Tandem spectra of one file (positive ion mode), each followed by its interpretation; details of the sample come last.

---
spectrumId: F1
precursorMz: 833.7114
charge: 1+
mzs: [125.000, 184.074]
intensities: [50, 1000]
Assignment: A weak lead: PC O-39:1, C47H94NO7P, [M+NH4]+. This scan alone may not settle the call. Confidence 0.61. RT 23.7 min.

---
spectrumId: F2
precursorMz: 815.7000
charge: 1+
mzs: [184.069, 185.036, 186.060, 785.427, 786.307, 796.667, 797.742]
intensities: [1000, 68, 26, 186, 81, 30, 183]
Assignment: Ion formula C47H96N2O6P+; adduct and structure open. RT 23.8 min.

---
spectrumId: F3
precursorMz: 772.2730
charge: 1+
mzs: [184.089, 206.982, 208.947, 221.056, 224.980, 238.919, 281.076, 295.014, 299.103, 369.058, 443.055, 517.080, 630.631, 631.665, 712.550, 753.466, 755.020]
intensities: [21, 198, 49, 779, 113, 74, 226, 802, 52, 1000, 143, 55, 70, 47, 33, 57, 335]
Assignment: Reads as siloxane background ion. This scan alone may not settle the call. Confidence 0.93. RT 23.8 min.

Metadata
Sample origin: Homo sapiens
MS platform: LTQ Velos ETD
Study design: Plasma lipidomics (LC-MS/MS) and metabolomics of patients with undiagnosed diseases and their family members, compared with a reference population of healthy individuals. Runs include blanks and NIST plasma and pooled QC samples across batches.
Method: LC-MS/MS lipidomics, positive mode
Material: blood plasma
Clinical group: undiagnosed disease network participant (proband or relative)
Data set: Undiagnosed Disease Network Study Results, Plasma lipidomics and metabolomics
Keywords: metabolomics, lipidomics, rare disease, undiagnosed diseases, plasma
